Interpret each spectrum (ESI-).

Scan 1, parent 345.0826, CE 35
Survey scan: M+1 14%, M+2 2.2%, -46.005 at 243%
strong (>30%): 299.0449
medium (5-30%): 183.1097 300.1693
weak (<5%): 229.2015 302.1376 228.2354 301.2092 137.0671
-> Ion formula probably C14H17O10-. Another ion of the same compound would help confirm this. Much of the strong signal is not assigned to this ion. Retention time: 29.9 min.

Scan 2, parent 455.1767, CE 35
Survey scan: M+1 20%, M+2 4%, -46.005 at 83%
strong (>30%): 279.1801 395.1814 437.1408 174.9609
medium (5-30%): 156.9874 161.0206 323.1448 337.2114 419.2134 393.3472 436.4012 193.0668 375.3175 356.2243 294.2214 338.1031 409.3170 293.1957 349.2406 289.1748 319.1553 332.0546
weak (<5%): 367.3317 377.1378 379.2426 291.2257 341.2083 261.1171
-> Ion formula probably C18H31O13-. A better scan would help confirm this. Much of the strong signal is not assigned to this ion. Retention time: 29.9 min.

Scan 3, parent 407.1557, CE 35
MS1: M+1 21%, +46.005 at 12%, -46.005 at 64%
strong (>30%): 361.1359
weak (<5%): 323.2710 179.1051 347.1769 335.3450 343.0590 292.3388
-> Ion formula probably C17H27O11-. A better scan would help confirm this. Much of the strong signal is not assigned to this ion. Retention time: 29.9 min.

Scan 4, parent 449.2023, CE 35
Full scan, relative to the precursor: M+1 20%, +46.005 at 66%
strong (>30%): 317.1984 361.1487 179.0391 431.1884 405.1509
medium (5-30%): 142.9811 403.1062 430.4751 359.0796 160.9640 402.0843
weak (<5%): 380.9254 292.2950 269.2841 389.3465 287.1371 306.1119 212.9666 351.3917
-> Ion formula probably C20H33O11-. Retention time: 30.2 min.

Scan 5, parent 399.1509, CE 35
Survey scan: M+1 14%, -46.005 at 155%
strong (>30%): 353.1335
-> Composition C15H27O12-; not identified further. A better scan would help confirm this. Much of the strong signal is not assigned to this ion. Retention time: 30.4 min.

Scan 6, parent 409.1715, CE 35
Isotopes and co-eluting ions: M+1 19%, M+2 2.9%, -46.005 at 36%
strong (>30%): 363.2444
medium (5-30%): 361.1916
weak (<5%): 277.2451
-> Ion formula probably C17H29O11-. A better scan would help confirm this. Much of the strong signal is not assigned to this ion. Retention time: 30.5 min.

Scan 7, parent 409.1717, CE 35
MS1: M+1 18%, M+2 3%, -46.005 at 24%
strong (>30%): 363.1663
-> Composition C17H29O11-; not identified further. Confidence 0.92. Retention time: 30.9 min.
Peak formulas, by exact mass: 363.1663 = C16H27O9- (CH2O2 lost)

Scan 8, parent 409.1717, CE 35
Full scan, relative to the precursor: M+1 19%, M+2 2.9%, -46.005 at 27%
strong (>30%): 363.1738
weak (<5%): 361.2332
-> Ion formula probably C17H29O11-. A better scan would help confirm this. Much of the strong signal is not assigned to this ion. Retention time: 30.9 min.

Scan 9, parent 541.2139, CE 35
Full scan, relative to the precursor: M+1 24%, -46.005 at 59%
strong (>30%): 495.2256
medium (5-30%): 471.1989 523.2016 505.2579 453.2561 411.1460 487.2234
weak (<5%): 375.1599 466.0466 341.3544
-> Ion formula probably C22H37O15-. A better scan would help confirm this. Much of the strong signal is not assigned to this ion. Retention time: 31.0 min.

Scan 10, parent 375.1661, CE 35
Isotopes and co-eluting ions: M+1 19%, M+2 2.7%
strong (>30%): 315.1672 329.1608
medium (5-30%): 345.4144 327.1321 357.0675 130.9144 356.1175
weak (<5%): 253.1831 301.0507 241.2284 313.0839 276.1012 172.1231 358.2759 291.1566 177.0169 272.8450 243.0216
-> Ion formula probably C17H27O9-. Retention time: 31.3 min.

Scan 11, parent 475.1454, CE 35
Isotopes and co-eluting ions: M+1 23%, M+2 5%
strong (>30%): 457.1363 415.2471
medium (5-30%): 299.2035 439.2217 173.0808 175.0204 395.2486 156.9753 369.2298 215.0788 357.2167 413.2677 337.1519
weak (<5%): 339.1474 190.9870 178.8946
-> Ion formula probably C20H27O13-. Retention time: 31.6 min.

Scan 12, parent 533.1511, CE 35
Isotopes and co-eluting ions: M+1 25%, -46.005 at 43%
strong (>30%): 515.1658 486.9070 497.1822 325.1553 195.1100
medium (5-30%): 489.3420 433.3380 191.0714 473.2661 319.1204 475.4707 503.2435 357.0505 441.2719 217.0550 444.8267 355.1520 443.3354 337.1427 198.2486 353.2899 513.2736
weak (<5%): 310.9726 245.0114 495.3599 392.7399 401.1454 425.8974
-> Ion formula probably C22H29O15-. A better scan would help confirm this. Much of the strong signal is not assigned to this ion. Retention time: 31.7 min.

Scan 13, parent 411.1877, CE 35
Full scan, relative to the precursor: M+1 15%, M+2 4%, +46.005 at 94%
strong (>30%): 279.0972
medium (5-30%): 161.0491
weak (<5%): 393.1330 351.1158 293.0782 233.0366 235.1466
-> Ion formula probably C17H31O11-. A better scan would help confirm this. Much of the strong signal is not assigned to this ion. Retention time: 31.7 min.

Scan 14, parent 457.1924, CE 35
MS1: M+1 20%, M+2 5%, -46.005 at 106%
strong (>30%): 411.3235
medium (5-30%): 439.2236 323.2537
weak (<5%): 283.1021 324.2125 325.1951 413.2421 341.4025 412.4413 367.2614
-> Ion formula probably C18H33O13-. Another ion of the same compound would help confirm this. Much of the strong signal is not assigned to this ion. Retention time: 31.8 min.

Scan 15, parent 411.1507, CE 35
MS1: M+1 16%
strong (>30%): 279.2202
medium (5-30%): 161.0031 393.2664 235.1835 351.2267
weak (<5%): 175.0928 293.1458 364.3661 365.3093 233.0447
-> Ion formula probably C16H27O12-. A better scan would help confirm this. Much of the strong signal is not assigned to this ion. Retention time: 31.8 min.

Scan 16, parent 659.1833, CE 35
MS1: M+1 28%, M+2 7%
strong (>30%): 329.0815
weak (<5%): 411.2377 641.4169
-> Ion formula probably C28H35O18-. Confidence 0.65. Retention time: 31.9 min.
Peak formulas, by exact mass: 329.0815 = C21H13O4-

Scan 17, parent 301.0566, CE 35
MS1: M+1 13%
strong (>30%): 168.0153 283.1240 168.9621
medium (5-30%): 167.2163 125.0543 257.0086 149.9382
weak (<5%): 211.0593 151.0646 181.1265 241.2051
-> Composition C12H13O9-; not identified further. A better scan would help confirm this. Much of the strong signal is not assigned to this ion. Retention time: 32.4 min.

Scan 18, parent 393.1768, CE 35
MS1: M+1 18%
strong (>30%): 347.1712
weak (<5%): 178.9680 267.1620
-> Ion formula probably C17H29O10-. Confidence 0.74. Retention time: 32.7 min.
Peak formulas, by exact mass: 347.1712 = C16H27O8- (CH2O2 lost)

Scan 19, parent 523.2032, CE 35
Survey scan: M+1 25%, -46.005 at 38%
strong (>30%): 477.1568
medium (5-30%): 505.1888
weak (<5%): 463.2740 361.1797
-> Ion formula probably C22H35O14-. A better scan would help confirm this. Retention time: 32.8 min.

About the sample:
Listed for the study as a whole: Petroselinum crispum, blank sample
Mass spectrometer: LTQ-FT (Thermo Fisher Scientific)
This injection: treatment: greenhouse grown, 34S labeled; tissue: shoot; cultivar: Paramount
Study: LC-MS analysis of parsley
Repository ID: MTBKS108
